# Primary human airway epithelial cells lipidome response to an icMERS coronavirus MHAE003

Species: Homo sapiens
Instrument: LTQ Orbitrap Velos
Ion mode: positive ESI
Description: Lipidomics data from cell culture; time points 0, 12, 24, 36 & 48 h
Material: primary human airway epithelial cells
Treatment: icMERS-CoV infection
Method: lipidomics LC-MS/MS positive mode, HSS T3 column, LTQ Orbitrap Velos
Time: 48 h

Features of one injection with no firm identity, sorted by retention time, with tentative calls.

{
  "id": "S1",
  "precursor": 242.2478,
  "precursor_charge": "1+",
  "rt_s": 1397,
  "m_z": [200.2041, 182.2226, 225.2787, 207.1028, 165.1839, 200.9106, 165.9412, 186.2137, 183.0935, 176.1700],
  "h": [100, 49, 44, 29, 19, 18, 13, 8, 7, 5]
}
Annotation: Ion formula probably C15H32NO+. A better scan would help confirm this. Some main peaks are unassigned, so the spectrum may be mixed.

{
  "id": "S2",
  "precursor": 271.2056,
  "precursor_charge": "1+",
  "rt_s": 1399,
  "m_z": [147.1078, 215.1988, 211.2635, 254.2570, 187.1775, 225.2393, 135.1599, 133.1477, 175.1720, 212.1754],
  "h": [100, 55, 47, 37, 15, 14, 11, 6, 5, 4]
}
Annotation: Composition C19H27O+; not identified further. A better scan would help confirm this. Some main peaks are unassigned, so the spectrum may be mixed.

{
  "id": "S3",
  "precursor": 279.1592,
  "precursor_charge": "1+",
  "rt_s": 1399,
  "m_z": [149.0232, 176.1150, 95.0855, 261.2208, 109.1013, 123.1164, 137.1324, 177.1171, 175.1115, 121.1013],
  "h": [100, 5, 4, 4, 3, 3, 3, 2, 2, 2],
  "annotation": ["C8H5O3+ (C8H18O lost)", "", "C7H11+ (C9H12O4 lost)", "", "", "", "", "", "", ""]
}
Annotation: Tentatively Dibutyl phthalate, CCCCOC(=O)c1ccccc1C(=O)OCCCC or a related isomer (C16H22O4, [M+H]+). Likely class: Benzene and substituted derivatives.
Ranked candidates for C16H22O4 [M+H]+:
  Dibutyl phthalate, CCCCOC(=O)c1ccccc1C(=O)OCCCC: 0.50
  Diisobutyl phthalate, CC(C)COC(=O)c1ccccc1C(=O)OCC(C)C: 0.07
  MEHP, CCCCC(CC)COC(=O)c1ccccc1C(=O)O: 0.05
  none of these: 0.38

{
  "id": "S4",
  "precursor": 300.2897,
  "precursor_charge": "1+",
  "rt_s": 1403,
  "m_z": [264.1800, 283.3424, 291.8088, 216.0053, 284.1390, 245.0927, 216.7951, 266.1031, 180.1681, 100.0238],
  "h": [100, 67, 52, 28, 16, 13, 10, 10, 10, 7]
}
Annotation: Composition C18H38NO2+; not identified further. Some main peaks are unassigned, so the spectrum may be mixed.

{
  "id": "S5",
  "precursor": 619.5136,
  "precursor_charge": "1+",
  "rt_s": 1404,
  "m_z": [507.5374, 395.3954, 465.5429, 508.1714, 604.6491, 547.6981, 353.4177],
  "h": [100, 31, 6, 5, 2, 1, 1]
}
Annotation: Reads as inorganic or metal-containing ion.

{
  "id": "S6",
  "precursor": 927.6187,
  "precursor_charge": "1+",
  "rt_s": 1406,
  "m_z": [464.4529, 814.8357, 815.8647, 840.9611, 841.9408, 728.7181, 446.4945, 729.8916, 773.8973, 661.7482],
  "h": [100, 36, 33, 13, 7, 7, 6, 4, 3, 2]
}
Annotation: A weak lead: LPE O-18:2, C23H46NO6P, [2M+H]+. Another ion of the same compound would help confirm this.

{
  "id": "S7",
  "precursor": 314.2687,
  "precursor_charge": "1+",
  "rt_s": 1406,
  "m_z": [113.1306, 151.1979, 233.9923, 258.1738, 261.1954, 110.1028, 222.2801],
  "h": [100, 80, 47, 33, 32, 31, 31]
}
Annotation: Ion formula probably C18H36NO3+. Some main peaks are unassigned, so the spectrum may be mixed.

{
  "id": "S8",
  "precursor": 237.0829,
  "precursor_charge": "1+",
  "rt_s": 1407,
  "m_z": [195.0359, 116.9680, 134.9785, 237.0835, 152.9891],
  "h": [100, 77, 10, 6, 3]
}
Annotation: Probably not a sample metabolite as such: calcium adduct ion, CaC8H21O3S+.

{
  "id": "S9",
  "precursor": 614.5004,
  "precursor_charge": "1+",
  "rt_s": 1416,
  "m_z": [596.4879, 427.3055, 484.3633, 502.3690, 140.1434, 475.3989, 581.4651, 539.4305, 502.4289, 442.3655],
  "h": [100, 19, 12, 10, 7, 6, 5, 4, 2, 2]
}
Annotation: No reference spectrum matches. Formula candidates: C35H68NO7+ 0.72. The first would be C35H67NO7 as [M+H]+. Under C35H68NO7+: fragment formulas: 596.4879 C35H66NO6+, 484.3633 C27H50NO6+, 475.3989 C27H55O6+, 427.3055 C24H43O6+, 140.1434 C9H18N+. Losses from the precursor: H2O to 596.4879.

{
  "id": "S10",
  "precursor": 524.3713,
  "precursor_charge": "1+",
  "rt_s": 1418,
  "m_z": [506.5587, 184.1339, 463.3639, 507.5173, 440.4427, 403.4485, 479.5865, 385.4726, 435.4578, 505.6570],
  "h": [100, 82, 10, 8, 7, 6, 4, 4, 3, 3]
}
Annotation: Ion formula probably C26H55NO7P+. A better scan would help confirm this.

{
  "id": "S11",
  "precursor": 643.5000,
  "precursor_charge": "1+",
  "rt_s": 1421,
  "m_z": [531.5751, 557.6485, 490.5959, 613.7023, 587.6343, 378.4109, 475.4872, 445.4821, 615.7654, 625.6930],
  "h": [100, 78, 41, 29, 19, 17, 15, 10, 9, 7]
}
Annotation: Reads as inorganic or metal-containing ion. A better scan would help confirm this.

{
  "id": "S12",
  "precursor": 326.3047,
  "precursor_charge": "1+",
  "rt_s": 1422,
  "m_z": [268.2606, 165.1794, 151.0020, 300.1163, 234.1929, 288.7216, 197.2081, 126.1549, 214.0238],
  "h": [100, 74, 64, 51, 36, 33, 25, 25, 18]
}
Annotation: Composition C20H40NO2+; not identified further. Some main peaks are unassigned, so the spectrum may be mixed.

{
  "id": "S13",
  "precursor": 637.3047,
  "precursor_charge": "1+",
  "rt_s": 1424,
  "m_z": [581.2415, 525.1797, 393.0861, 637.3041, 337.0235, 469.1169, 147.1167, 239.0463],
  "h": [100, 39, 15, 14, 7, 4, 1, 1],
  "annotation": ["C29H43O8P2+ (C4H8 lost)", "C25H35O8P2+ (C8H16 lost)", "C15H23O8P2+", "precursor", "", "C21H27O8P2+ (C12H24 lost)", "", ""]
}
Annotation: Ion formula probably C33H51O8P2+. Another ion of the same compound would help confirm this.

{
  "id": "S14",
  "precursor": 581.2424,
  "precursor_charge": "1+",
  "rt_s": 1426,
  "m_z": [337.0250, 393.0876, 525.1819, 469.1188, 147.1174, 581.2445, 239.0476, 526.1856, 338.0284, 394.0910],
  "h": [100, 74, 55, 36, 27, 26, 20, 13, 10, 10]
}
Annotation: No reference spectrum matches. Formula: undetermined. Losses from the precursor: C4H8 to 525.1819. By mass alone: 147.1174 C11H15+.

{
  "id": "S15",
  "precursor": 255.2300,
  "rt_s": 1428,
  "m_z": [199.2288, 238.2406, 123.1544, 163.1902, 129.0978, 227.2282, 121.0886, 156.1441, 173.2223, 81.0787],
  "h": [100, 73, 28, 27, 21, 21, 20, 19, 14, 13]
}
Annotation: Ion formula probably C16H31O2+. A better scan would help confirm this. Some main peaks are unassigned, so the spectrum may be mixed.

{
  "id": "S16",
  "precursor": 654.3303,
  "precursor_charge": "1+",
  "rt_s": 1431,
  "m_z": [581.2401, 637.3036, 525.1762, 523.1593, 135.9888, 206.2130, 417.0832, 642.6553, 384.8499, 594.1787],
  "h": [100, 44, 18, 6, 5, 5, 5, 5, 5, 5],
  "annotation": ["C29H43O8P2+ (C4H11N lost)", "C33H51O8P2+ (NH3 lost)", "C25H35O8P2+ (C8H19N lost)", "", "", "", "C17H23O8P2+", "", "", ""]
}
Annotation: Ion formula probably C33H54NO8P2+.
Ranked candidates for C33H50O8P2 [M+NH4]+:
  CC(C)(C)c1ccc(OP2(=O)OCC3(CO2)COP(=O)(Oc2ccc(C(C)(C)C)cc2C(C)(C)C)OC3)c(C(C)(C)C)c1: 0.33
  none of these: 0.67

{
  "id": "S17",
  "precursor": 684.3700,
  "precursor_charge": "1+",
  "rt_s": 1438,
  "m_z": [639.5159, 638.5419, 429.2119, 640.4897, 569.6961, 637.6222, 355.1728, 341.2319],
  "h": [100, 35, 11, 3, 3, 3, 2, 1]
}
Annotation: Reads as siloxane background ion. A better scan would help confirm this.

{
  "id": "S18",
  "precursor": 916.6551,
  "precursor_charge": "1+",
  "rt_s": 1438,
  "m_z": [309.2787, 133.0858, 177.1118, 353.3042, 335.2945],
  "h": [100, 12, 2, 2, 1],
  "annotation": ["C20H37O2+", "C6H13O3+", "", "", ""]
}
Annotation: Tentatively CCCCCCCCC=CCCCCCCCC(=O)OCCOCCOCCOCCOCCOCCOCCOCCOCCOCCOCCOCCOCCOCCO or a related isomer (C46H90O16, [M+NH4]+). A better scan would help confirm this.
Ranked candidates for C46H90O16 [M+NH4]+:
  CCCCCCCCC=CCCCCCCCC(=O)OCCOCCOCCOCCOCCOCCOCCOCCOCCOCCOCCOCCOCCOCCO: 0.67
  none of these: 0.33

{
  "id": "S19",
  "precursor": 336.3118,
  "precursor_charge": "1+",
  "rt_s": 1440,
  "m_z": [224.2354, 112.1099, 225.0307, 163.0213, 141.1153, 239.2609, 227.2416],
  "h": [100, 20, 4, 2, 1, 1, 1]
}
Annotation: Composition C19H38N5+; not identified further. A better scan would help confirm this.

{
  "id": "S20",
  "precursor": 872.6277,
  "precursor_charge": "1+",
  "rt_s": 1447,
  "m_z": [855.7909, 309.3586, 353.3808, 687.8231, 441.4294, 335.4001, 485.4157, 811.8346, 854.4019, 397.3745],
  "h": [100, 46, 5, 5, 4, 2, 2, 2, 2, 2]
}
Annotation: Composition C44H90NO15+; not identified further. A better scan would help confirm this. Some main peaks are unassigned, so the spectrum may be mixed.

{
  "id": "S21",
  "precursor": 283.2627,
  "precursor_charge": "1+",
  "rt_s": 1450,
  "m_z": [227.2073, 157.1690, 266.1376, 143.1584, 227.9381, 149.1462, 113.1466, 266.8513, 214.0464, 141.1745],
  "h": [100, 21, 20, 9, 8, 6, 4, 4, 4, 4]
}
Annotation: Ion formula probably C18H35O2+. Some main peaks are unassigned, so the spectrum may be mixed.

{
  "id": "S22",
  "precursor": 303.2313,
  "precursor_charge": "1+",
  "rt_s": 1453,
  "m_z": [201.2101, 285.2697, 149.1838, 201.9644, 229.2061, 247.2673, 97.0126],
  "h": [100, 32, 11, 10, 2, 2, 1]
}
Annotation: Ion formula probably C20H31O2+. A better scan would help confirm this. Some main peaks are unassigned, so the spectrum may be mixed.

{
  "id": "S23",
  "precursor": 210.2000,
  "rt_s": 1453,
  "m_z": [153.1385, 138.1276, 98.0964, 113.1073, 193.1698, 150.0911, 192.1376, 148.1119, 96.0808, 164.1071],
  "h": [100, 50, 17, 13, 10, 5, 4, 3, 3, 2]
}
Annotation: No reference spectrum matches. Formula: undetermined.

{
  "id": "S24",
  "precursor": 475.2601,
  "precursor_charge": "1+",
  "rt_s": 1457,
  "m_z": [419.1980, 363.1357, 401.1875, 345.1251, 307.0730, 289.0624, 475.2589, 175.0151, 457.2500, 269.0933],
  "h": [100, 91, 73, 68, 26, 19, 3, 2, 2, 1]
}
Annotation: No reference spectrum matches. Formula candidates: C27H40O5P+ 0.46; C26H39N2O4S+ 0.13; C29H35N2O4+ 0.12. Losses from the precursor: C4H8 to 419.1980.

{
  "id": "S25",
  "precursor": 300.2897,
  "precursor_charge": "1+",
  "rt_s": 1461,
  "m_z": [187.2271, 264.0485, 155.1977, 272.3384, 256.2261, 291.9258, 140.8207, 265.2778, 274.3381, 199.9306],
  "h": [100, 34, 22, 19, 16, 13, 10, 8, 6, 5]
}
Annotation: Composition C18H38NO2+; not identified further. Some main peaks are unassigned, so the spectrum may be mixed.

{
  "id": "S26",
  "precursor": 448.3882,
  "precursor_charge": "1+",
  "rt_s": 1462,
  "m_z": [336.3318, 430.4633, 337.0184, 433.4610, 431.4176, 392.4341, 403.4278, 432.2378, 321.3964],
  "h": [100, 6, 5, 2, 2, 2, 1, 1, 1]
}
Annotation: Ion formula probably C27H50N3O2+. Some main peaks are unassigned, so the spectrum may be mixed.

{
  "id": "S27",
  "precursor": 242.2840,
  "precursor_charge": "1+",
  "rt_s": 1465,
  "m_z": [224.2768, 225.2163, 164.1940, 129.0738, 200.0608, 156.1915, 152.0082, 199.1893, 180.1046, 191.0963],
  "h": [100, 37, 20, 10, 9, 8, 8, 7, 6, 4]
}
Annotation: Composition C16H36N+; not identified further.

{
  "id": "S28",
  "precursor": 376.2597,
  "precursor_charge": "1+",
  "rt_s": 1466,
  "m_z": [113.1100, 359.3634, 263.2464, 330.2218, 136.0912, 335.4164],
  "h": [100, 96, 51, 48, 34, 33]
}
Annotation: Ion formula probably C21H34N3O3+. A better scan would help confirm this.

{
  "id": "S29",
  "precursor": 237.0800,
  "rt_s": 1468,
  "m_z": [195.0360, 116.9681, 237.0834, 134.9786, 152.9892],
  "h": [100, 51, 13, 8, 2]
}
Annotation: Probably not a sample metabolite as such: calcium adduct ion, CaC8H21O3S+.

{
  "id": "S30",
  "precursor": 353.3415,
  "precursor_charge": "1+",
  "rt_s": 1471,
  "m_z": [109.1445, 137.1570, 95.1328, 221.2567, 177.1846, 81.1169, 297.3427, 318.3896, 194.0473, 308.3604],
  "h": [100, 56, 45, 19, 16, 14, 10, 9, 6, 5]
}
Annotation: Composition C23H45O2+; not identified further. A better scan would help confirm this. Some main peaks are unassigned, so the spectrum may be mixed.

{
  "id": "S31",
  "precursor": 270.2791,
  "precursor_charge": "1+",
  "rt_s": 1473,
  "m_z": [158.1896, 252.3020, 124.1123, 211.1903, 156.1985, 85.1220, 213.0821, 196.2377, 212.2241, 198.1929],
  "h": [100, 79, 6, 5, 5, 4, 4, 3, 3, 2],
  "annotation": ["C10H24N+ (C7H12O lost)", "", "C8H14N+ (C9H22O lost)", "", "", "", "", "", "", ""]
}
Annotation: Ion formula probably C17H36NO+.

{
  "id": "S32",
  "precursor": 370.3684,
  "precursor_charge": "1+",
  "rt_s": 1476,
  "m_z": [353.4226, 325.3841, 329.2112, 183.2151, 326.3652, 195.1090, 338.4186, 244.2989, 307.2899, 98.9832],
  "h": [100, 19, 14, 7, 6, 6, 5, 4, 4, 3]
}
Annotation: Ion formula probably C23H48NO2+. A better scan would help confirm this. Some main peaks are unassigned, so the spectrum may be mixed.

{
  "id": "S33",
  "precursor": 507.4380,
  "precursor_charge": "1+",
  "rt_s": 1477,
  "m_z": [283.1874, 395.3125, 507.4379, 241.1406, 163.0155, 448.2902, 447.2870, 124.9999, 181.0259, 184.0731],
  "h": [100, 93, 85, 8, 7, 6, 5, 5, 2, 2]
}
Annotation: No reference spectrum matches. Formula candidates: C30H60NaO4+ 0.12.

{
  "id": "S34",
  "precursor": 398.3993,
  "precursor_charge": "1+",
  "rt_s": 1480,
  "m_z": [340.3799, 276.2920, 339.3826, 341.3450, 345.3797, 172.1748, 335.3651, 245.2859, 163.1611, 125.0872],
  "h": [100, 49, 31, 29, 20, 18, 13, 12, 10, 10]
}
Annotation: Ion formula probably C25H52NO2+. A better scan would help confirm this.
